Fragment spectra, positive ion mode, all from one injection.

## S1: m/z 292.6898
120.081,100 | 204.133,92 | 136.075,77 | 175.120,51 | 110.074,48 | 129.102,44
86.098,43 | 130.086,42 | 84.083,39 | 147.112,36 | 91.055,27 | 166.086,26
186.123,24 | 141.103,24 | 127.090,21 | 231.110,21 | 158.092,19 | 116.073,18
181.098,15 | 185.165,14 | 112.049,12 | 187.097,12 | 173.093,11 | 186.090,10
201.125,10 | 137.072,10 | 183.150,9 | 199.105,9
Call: Formula: undetermined. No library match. Observed at 2.5 min.

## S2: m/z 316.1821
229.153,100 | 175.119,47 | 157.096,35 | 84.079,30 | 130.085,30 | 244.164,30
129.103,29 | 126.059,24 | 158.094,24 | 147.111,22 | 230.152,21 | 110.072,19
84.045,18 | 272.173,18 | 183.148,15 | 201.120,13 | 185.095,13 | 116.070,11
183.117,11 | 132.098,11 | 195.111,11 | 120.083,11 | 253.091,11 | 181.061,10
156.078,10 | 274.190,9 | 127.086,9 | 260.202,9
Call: Small ions: 129.103 C6H13N2O+, 84.045 C4H6NO+. Often a marker: 84.045 (glutamate or glutamine fragment); isomers are possible. Formula: undetermined. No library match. Observed at 2.5 min.

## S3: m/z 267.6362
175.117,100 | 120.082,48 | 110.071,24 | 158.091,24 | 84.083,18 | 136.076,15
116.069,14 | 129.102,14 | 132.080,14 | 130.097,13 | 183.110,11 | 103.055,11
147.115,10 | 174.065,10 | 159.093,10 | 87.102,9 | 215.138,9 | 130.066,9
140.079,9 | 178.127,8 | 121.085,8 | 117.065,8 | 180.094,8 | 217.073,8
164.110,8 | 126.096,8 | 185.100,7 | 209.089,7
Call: Formula: undetermined. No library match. Observed at 2.5 min.

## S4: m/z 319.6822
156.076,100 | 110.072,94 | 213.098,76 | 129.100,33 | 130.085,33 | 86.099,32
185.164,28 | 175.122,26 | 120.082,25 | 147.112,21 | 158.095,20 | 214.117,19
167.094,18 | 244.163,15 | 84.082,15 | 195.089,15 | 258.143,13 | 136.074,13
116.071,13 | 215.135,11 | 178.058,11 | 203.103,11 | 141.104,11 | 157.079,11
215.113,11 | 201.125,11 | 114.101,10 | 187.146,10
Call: Small ions: 116.071 C5H10NO2+, 84.082 C5H10N+. Formula: undetermined. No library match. Observed at 2.6 min.

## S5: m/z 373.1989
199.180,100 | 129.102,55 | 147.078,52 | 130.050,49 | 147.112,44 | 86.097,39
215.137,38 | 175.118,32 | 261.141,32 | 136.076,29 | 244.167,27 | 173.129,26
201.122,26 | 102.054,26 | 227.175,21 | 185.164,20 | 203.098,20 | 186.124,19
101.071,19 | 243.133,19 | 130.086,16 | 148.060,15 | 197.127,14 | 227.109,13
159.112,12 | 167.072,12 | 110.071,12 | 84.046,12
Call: Small ions: 136.076 C8H10NO+, 130.050 C5H8NO3+, 110.071 C5H8N3+, 101.071 C4H9N2O+, 86.097 C5H12N+. Often a marker: 136.076 (tyrosine immonium), 86.097 (leucine or isoleucine immonium); isomers are possible. Formula: undetermined. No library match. Observed at 2.6 min.

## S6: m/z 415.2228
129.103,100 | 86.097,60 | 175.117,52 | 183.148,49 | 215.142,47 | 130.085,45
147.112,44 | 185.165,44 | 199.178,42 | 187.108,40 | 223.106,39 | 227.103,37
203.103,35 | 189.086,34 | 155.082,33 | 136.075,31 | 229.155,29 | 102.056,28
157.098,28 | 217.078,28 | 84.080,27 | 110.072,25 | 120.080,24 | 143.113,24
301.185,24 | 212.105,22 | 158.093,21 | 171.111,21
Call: Small ions: 155.082 C7H11N2O2+, 129.103 C6H13N2O+, 120.080 C8H10N+, 102.056 C4H8NO2+, 86.097 C5H12N+, 84.080 C5H10N+. Often a marker: 120.080 (phenylalanine immonium), 86.097 (leucine or isoleucine immonium), 84.080 (lysine or pipecolate immonium); isomers are possible. Formula: undetermined. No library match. Observed at 2.6 min.

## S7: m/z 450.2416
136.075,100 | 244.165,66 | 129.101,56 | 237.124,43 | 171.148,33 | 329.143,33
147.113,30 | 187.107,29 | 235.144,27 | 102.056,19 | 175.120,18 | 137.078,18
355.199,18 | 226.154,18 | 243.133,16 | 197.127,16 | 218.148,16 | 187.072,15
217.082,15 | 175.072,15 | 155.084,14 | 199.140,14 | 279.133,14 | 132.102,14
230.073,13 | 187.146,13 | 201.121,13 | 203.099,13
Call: Small ions: 147.113 C6H15N2O2+. Formula: undetermined. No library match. Observed at 2.6 min.

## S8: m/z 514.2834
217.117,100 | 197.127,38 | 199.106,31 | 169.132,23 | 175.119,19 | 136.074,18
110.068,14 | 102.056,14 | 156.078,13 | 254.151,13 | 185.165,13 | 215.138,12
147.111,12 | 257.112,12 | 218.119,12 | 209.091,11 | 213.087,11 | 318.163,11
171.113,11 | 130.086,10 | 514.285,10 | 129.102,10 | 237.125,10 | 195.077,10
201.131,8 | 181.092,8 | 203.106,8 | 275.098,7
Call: Small ions: 102.056 C4H8NO2+. Formula: undetermined. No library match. Observed at 2.6 min.

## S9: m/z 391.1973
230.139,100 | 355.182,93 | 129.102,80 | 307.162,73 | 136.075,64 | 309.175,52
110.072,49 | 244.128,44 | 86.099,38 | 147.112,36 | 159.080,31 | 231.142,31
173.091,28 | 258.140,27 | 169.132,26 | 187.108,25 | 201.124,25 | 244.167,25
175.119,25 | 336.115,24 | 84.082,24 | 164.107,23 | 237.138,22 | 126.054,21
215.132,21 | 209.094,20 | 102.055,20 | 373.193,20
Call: Small ions: 147.112 C6H15N2O2+, 102.055 C4H8NO2+, 84.082 C5H10N+. Often a marker: 84.082 (lysine or pipecolate immonium); isomers are possible. Formula: undetermined. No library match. Observed at 2.7 min.

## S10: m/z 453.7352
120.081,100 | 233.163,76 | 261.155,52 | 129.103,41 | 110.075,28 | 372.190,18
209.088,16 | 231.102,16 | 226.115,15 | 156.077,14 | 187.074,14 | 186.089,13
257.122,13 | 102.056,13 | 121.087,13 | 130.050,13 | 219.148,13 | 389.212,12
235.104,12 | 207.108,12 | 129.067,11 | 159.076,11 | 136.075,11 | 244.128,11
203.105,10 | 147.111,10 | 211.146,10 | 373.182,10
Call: Small ions: 156.077 C6H10N3O2+, 130.050 C5H8NO3+, 129.103 C6H13N2O+, 120.081 C8H10N+, 102.056 C4H8NO2+. Often a marker: 120.081 (phenylalanine immonium); isomers are possible. Formula: undetermined. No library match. Observed at 2.7 min.

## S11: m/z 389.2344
244.163,100 | 129.102,80 "C6H13N2O+" | 175.117,63 | 86.098,58 | 173.126,57 | 171.112,55 "C8H15N2O2+"
230.138,52 "C11H20NO4+ loss of C6H13N3O2" | 147.114,50 "C6H15N2O2+" | 143.118,46 "C7H15N2O+" | 120.081,43 "C8H10N+" | 136.076,43 "C8H10NO+" | 201.123,42 "C9H17N2O3+ loss of C8H16N2O3"
307.162,41 "C11H23N4O6+ loss of C6H10" | 84.083,29 | 134.098,29 "C9H12N+" | 217.080,28 | 110.071,27 "C5H8N3+" | 219.133,25
345.212,25 "C15H29N4O5+ loss of C2H4O" | 229.152,25 | 215.141,24 | 157.099,24 | 130.088,23 | 197.130,23 "C10H17N2O2+ loss of C7H16N2O4"
244.127,23 | 183.148,23 | 226.155,23 "C11H20N3O2+ loss of C6H13NO4" | 189.121,22
Call: Ion formula probably C17H33N4O6+. This scan alone may not settle the call. Observed at 2.7 min.

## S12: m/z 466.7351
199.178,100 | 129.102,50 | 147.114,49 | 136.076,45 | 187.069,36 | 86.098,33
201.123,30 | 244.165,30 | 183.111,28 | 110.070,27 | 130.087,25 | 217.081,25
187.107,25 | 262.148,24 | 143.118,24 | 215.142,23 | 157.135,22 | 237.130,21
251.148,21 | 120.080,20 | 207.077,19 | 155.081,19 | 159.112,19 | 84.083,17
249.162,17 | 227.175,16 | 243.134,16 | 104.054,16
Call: Small ions: 136.076 C8H10NO+, 130.087 C6H12NO2+. Often a marker: 136.076 (tyrosine immonium); isomers are possible. Formula: undetermined. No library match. Observed at 2.8 min.

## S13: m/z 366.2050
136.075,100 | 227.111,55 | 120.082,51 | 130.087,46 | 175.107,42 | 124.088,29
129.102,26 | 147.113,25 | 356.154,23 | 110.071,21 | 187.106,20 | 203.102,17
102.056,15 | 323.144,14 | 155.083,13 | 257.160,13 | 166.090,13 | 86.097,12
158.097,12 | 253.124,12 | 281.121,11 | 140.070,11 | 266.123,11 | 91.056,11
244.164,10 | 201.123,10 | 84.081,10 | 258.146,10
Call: Small ions: 158.097 C11H12N+, 147.113 C6H15N2O2+, 130.087 C6H12NO2+, 120.082 C8H10N+, 110.071 C5H8N3+, 86.097 C5H12N+, 84.081 C5H10N+. Often a marker: 120.082 (phenylalanine immonium), 110.071 (histidine immonium); isomers are possible. Formula: undetermined. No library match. Observed at 2.8 min.

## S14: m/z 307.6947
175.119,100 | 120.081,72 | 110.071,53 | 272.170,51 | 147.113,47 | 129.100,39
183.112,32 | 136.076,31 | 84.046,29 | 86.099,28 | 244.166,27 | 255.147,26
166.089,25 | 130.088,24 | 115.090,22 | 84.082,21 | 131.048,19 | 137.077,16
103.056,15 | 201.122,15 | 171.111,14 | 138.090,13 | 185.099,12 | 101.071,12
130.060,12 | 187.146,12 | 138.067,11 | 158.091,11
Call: Small ions: 101.071 C4H9N2O+. Formula: undetermined. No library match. Observed at 2.8 min.

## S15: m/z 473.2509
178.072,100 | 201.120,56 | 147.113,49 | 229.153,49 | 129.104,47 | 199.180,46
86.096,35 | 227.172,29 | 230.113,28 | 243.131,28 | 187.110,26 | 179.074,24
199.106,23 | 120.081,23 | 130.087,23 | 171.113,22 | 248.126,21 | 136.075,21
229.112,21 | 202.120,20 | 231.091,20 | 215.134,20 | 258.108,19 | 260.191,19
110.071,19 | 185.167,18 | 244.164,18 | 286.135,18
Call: Small ions: 147.113 C6H15N2O2+, 130.087 C6H12NO2+, 120.081 C8H10N+, 110.071 C5H8N3+, 86.096 C5H12N+. Often a marker: 120.081 (phenylalanine immonium), 110.071 (histidine immonium), 86.096 (leucine or isoleucine immonium); isomers are possible. Formula: undetermined. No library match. Observed at 2.8 min.

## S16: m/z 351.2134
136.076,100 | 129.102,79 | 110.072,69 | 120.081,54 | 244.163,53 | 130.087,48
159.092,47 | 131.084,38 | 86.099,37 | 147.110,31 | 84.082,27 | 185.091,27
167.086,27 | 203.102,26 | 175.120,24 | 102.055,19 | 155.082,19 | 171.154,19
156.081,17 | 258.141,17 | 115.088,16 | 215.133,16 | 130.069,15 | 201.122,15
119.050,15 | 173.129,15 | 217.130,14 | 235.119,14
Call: Losses from the precursor: C6H12O6 to 171.154. Small ions: 130.087 C6H12NO2+, 120.081 C8H10N+, 115.088 C5H11N2O+, 102.055 C4H8NO2+. Often a marker: 120.081 (phenylalanine immonium); isomers are possible. Formula: undetermined. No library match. Observed at 2.8 min.

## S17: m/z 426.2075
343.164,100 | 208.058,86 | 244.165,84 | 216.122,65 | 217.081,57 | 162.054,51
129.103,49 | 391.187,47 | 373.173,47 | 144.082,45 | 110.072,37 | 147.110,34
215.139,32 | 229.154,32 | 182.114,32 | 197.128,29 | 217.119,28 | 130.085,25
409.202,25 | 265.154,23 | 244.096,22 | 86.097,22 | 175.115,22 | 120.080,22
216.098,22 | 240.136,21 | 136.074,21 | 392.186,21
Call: Small ions: 129.103 C6H13N2O+, 120.080 C8H10N+, 86.097 C5H12N+. Often a marker: 120.080 (phenylalanine immonium), 86.097 (leucine or isoleucine immonium); isomers are possible. Formula: undetermined. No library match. Observed at 2.8 min.

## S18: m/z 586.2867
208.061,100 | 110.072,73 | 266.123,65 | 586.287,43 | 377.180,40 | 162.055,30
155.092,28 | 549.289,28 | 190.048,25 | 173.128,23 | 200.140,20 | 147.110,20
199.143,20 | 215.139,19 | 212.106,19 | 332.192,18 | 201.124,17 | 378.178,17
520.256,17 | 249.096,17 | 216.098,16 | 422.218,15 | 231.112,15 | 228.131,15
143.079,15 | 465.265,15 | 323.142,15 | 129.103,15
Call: Small ions: 129.103 C6H13N2O+. Formula: undetermined. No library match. Observed at 2.9 min.

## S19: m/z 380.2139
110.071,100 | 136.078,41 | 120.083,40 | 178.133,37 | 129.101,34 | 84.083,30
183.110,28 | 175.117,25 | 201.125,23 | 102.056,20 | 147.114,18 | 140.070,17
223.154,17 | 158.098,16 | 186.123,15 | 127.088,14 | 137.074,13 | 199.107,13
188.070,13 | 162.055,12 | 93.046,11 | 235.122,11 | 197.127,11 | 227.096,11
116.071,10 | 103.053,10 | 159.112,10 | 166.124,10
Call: Small ions: 166.124 C10H16NO+, 116.071 C5H10NO2+, 102.056 C4H8NO2+. Formula: undetermined. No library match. Observed at 2.9 min.

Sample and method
Species: Mus musculus
Acquired on: maXis 4G
Extract: methanol-water (7:3)
Material: caecum
Treatment: vehicle
Dataset: Bile acids gavage experiment
Keywords: bile acids, mice
